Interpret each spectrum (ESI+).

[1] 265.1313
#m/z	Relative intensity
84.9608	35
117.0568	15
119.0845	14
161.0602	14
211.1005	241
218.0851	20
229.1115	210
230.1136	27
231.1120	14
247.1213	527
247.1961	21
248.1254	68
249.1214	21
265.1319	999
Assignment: Neutral losses: H2O to 247.1213, 2 H2O to 229.1115, 3 H2O to 211.1005. Candidate ion formulas, none certain: C10H22N2O4P+ (score 0.83, explains 54%). Top candidate: [M+H]+ of C10H21N2O4P. Retention time: 6.1 min.

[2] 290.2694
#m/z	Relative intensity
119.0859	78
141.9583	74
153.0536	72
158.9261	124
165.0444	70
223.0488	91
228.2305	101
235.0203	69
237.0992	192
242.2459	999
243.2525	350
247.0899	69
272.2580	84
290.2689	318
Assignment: Best ion formula, uncertain: C16H36NO3+. A better scan would help confirm this. Retention time: 5.4 min.

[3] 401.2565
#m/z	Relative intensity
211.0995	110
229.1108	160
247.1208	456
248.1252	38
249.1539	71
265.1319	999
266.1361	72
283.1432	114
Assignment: Candidate ion formulas, none certain: C20H38N2O4P+ (score 0.08, explains 60%). Retention time: 6.1 min.

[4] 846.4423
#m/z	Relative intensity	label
119.0855	999	C9H11+
120.0907	146
129.0553	105	C6H9O3+
133.0650	42	C9H9O+
135.0811	577	C9H11O+
147.0674	70
281.1423	226	C18H19NO2+•
282.1463	67
367.1436	32
397.2000	32
415.2109	883	C24H31O6+
416.2131	328
417.2166	36
437.1923	949	C33H25O+
Assignment: Best ion formula, uncertain: C48H64NO12+. Another ion of the same compound would help confirm this. Retention time: 5.8 min.

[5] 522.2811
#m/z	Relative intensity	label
98.9859	38
119.0838	39
125.0010	101	C2H6O4P+
155.0258	35
176.0035	38
184.0733	999	C5H15NO4P+
185.0751	110
219.0159	34
306.0102	34
337.2735	244	C21H37O3+
338.2773	96
350.2695	44	C21H36NO3+
369.1588	37
464.9609	34
Assignment: Best ion formula, uncertain: C24H45NO9P+. A better scan would help confirm this. Retention time: 6.2 min.

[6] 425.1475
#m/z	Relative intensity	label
108.0435	203	C4H4N4+•
124.0413	123
124.0875	485	C6H10N3+
153.0443	98
156.0118	778	C6H6NO2S+
186.0319	390
204.0455	999
205.0473	170
254.1004	114	C16H16NS+
279.0872	93
302.0699	340	C12H16NO6S+
317.0370	99
371.0661	89
425.1479	947	C18H25N4O6S+ (precursor)
Assignment: Best ion formula, uncertain: C18H25N4O6S+. Retention time: 2.6 min.
Candidates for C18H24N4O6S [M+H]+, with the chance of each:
Cc1cc(C)nc(NS(=O)(=O)c2ccc(NC3OC(C)C(O)C(O)C3O)cc2)n1 (in silico): 0.15
not listed: 0.85

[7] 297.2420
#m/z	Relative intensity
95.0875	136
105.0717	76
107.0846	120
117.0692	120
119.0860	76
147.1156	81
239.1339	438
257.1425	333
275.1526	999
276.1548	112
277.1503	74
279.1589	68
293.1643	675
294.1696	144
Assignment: Composition C18H33O3+; not identified further. A better scan would help confirm this. Much of the strong signal is not assigned to this ion. Retention time: 7.0 min.

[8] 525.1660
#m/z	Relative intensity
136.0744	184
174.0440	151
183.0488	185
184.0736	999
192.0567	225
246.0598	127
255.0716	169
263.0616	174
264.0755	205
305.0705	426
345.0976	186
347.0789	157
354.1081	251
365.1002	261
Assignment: No annotation. Retention time: 0.5 min.

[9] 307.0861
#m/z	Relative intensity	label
93.0365	178	C3H9OS+
96.0699	203
108.0478	199	C3H10NOS+
120.0450	650	C7H6NO+
123.0793	848	C6H9N3+•
124.0872	724	C6H10N3+
125.0910	167
136.0421	330	C4H10NO2S+
184.0060	408	C7H6NO3S+
186.0356	255	C8H10O3S+•
204.0460	999	C9H8N4S+•
213.1152	250
241.1087	863	C13H13N4O+ (loss of H2O2S)
307.0870	865	C13H15N4O3S+ (precursor)
Assignment: Tentatively Cc1cc(C)nc(NS(=O)(=O)c2ccc(NC=O)cc2)n1 (C13H14N4O3S, [M+H]+). Retention time: 2.6 min.
Candidates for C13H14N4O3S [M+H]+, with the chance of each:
Cc1cc(C)nc(NS(=O)(=O)c2ccc(NC=O)cc2)n1: 0.70
not listed: 0.30

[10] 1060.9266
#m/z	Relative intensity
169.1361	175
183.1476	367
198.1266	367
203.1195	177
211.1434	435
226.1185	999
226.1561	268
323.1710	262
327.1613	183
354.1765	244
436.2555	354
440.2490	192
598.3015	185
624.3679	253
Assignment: Best ion formula, uncertain: C69H122NO6+. Much of the strong signal is not assigned to this ion. Retention time: 5.2 min.

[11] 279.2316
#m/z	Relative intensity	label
81.0721	289
91.0534	119
95.0858	999	C7H11+
96.0884	163
105.0703	131	C8H9+
107.0863	372	C8H11+
109.1020	933	C8H13+
119.0848	120	C9H11+
121.0974	177
131.0843	141
135.1202	154
145.1033	147
149.0225	119
188.1541	121
Assignment: Composition C18H31O2+; not identified further. A better scan would help confirm this. Retention time: 7.7 min.

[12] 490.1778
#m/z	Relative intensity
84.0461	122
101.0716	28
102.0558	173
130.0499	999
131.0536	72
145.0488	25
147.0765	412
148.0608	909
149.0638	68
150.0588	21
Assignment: Probably not a sample metabolite as such: magnesium adduct ion, MgC17H30N4O11+. Retention time: 0.3 min.

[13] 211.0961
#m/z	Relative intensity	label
105.0338	999	C7H5O+
106.0369	45
128.0454	70
148.9100	45
149.0098	54
149.0324	53
149.0593	383	C9H9O2+ (loss of C2H6O2)
150.0639	148
158.0274	53
168.0317	47
192.1036	46
197.0898	45
Assignment: Tentatively 2-(2-Hydroxyethoxy)ethyl benzoate, O=C(OCCOCCO)c1ccccc1 (C11H14O4, [M+H]+). A better scan would help confirm this. Retention time: 3.7 min.
Candidates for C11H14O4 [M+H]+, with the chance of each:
2-(2-Hydroxyethoxy)ethyl benzoate, O=C(OCCOCCO)c1ccccc1: 0.66
not listed: 0.34

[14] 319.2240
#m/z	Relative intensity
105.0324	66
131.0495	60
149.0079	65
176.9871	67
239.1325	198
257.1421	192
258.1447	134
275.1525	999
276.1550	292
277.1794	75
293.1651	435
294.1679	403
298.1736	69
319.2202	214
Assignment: Composition C18H32NaO3+; not identified further. Another ion of the same compound would help confirm this. Much of the strong signal is not assigned to this ion. Retention time: 7.0 min.

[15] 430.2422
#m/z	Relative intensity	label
102.0936	66
123.1195	126
144.0654	53	C6H10NO3+
159.0675	200	C10H9NO+•
187.9259	39
216.1237	999	C10H18NO4+
217.1303	53
225.0864	45
225.9793	52
242.1359	74
258.9077	40
322.9560	46
335.9500	44
355.0531	38
Assignment: Best ion formula, uncertain: C21H36NO8+. A better scan would help confirm this. Retention time: 3.4 min.

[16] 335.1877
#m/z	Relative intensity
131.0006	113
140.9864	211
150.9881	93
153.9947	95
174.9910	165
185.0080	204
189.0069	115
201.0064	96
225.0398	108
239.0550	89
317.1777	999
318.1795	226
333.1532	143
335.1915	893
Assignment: Neutral losses: H2O to 317.1777. Candidate ion formulas, none certain: C18H28N2O2P+ (score 0.13, explains 30%). Retention time: 7.7 min.

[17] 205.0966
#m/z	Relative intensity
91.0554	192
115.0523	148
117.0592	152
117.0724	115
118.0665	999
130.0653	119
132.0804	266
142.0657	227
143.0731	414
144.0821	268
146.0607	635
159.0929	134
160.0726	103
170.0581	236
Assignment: Composition C11H13N2O2+; not identified further. A better scan would help confirm this. Retention time: 0.9 min.

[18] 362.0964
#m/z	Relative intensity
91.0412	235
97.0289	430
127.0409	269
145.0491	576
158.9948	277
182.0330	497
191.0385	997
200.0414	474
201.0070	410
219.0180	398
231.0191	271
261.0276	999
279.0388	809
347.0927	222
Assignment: Neutral losses: C6H12O6 to 182.0330. Low-mass fragments fit 97.0289 C5H5O2+. Retention time: 0.4 min.

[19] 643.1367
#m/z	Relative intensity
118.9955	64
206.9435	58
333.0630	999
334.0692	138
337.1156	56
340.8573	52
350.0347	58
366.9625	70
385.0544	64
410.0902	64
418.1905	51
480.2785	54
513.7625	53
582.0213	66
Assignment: Composition C24H28N8NaO8S2+; not identified further. A better scan would help confirm this. Retention time: 3.9 min.

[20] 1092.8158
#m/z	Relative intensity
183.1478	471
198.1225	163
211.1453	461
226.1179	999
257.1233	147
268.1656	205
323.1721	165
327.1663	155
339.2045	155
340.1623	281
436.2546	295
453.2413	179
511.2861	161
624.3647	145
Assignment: Unassigned. Retention time: 5.1 min.

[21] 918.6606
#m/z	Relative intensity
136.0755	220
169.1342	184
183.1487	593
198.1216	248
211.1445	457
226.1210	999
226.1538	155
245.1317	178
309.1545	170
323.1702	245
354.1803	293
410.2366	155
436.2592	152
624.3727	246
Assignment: Low-mass fragments fit 169.1342 C9H17N2O+. Retention time: 5.0 min.

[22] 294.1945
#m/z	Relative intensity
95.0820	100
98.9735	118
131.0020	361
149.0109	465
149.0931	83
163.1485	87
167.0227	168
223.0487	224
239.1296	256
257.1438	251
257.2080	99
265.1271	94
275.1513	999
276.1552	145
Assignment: Low-mass fragments fit 163.1485 C12H19+. Retention time: 6.5 min.

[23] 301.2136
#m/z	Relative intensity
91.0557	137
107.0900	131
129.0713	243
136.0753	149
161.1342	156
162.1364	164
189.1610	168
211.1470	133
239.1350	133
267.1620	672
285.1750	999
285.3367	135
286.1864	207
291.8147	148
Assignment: Best ion formula, uncertain: C18H30NaO2+. A better scan would help confirm this. Much of the strong signal is not assigned to this ion. Retention time: 7.7 min.

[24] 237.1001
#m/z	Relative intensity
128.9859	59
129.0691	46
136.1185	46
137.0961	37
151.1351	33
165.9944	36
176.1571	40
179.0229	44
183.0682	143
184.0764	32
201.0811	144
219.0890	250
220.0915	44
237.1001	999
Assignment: Neutral losses: H2O to 219.0890, 3 H2O to 183.0682. Retention time: 5.1 min.

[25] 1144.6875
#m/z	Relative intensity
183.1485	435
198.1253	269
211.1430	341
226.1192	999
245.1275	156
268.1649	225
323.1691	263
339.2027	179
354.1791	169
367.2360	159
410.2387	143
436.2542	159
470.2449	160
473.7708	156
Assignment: No confident match or formula. Retention time: 5.0 min.

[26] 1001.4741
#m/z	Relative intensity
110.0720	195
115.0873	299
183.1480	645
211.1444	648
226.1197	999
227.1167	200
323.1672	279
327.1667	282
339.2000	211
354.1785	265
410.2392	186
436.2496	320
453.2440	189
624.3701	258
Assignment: Low-mass fragments fit 115.0873 C5H11N2O+. Retention time: 5.1 min.

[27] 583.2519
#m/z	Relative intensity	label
254.1072	59
269.1265	103	C13H19NO5+•
270.1338	102	C13H20NO5+
271.1054	115
279.1113	76
297.1219	999	C14H19NO6+•
298.1230	221
299.0083	57
299.1387	232	C17H19N2O3+
307.9681	58
428.0400	79
434.9592	61
506.2266	77
583.2542	858	C33H35N4O6+ (precursor)
Assignment: Ion C33H35N4O6+, likely [M+H]+ of C33H34N4O6; structure open. A better scan would help confirm this. Retention time: 5.3 min.
Candidates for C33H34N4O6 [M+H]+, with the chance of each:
C=CC1=C(C)C(=O)NC1=Cc1[nH]c(Cc2[nH]c3c(c2CCC(=O)O)C(C)C2=C(C=C)C(=O)NC2=C3)c(CCC(=O)O)c1C: 0.13
COc1cn2c(c(Cc3c4n(cc(OC)c3=O)-c3c(ccnc3CC(C)C)C4O)c1=O)C(=O)c1ccnc(CC(C)C)c1-2 (in silico): 0.07
COc1cc2c(cc1OCCCOc1cc3c(cc1OC)C(=O)N1C=C(C4CC4)CC1C=N3)N=CC1CC(C)=CN1C2=O: 0.03
not listed: 0.77

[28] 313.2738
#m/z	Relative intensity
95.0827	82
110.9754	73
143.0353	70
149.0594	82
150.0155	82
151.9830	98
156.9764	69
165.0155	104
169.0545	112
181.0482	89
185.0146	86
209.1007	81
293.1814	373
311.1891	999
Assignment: Composition C19H37O3+; not identified further. Another ion of the same compound would help confirm this. Much of the strong signal is not assigned to this ion. Retention time: 7.9 min.

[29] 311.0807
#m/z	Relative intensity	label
92.0503	94	C6H6N+
108.0452	406	C6H6NO+
127.0501	37
141.0542	74	C7H9O3+
154.0613	117	C6H8N3O2+
155.0688	51
156.0114	254	C6H6NO2S+
156.0769	999	C6H10N3O2+
157.0801	85
173.0583	125	C9H7N3O+•
218.0217	96
230.0789	66
245.1035	133	C12H13N4O2+ (loss of H2O2S)
311.0803	136	C12H15N4O4S+ (precursor)
Assignment: [M+H]+ of C12H14N4O4S, probably Sulfadimethoxine, COc1cc(NS(=O)(=O)c2ccc(N)cc2)nc(OC)n1. Likely class: Benzene and substituted derivatives. Retention time: 3.9 min.
Candidates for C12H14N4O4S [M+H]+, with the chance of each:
Sulfadimethoxine, COc1cc(NS(=O)(=O)c2ccc(N)cc2)nc(OC)n1: 0.79
sulphamoprine, COc1cc(OC)nc(NS(=O)(=O)c2ccc(N)cc2)n1: 0.09
Sulfadoxine, COc1ncnc(NS(=O)(=O)c2ccc(N)cc2)c1OC: 0.05
not listed: 0.07

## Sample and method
Organism: Homo sapiens
MS platform: maXis
Study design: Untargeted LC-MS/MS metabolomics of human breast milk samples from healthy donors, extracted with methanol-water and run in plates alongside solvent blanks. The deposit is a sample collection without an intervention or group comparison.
Sample: extract: methanol-water (4:1); method: positive ESI, C18 RP-UPLC, maXis Impact, 10 uL injection; clinical group: healthy; material: breast milk
